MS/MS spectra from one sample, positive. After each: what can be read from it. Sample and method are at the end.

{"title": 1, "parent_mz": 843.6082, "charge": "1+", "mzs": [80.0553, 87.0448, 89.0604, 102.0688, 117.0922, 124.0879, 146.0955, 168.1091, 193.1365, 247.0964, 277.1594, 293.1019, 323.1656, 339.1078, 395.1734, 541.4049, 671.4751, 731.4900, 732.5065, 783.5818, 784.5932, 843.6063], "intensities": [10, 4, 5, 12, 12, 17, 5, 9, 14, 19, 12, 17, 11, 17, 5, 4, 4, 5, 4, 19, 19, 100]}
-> Small ions: 89.0604 C4H9O2+, 87.0448 C4H7O2+. Possible markers: 89.0604 (polyethylene glycol unit). Retention time: 6.7 min.

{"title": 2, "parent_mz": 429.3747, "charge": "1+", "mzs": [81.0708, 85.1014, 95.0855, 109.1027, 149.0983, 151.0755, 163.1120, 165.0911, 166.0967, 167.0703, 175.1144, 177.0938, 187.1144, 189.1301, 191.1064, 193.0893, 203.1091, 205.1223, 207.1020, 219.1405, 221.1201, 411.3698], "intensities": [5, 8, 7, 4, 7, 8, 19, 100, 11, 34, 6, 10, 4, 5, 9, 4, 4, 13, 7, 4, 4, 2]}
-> Ion formula C29H49O2+; adduct and structure open. Class: Prenol lipids. A better scan would help confirm this. Retention time: 6.7 min.
Possible structures for C29H48O2 [M+H]+ (probability): Cc1c(C)c2c(c(C)c1O)CCC(C)(C=CCC(C)CCCC(C)CCCC(C)C)O2, p=23%; not listed, p=77%
Peaks: 81.0708: C6H9+; 85.1014: C6H13+; 95.0855: C7H11+; 151.0755: C9H11O2+; 163.1120: C11H15O+; 165.0911: C10H13O2+; 191.1064: C12H15O2+; 205.1223: C13H17O2+

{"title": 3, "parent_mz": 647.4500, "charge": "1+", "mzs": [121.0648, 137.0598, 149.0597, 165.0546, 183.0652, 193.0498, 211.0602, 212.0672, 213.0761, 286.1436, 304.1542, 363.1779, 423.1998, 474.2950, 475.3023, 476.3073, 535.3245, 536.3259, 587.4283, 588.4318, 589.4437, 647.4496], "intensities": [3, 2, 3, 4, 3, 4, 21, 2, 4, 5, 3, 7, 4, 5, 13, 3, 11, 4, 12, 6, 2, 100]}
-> Ion C36H64NaO8+, likely [M+Na]+ of C36H64O8; structure open. Retention time: 6.7 min.
Peaks: 121.0648: C8H9O+; 137.0598: C8H9O2+; 149.0597: C9H9O2+; 165.0546: C9H9O3+; 183.0652: C9H11O4+; 193.0498: C10H9O4+; 211.0602: C10H11O5+; 212.0672: C10H12O5+•; 213.0761: C10H13O5+; 363.1779: C18H28NaO6+; 423.1998: C20H32NaO8+; 474.2950: C26H43NaO6+•; 475.3023: C26H44NaO6+; 535.3245: C28H48NaO8+; 587.4283: C34H60NaO6+ loss of C2H4O2; 647.4496: precursor

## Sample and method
Organism: Zea mays
Instrument: Q-Exactive
Preparation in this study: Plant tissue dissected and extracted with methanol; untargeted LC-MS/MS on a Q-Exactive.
Treatment: untreated control
Extract: methanol
Material: corn plant tissue
Project: Corn-Bacillus Interaction V
Accession: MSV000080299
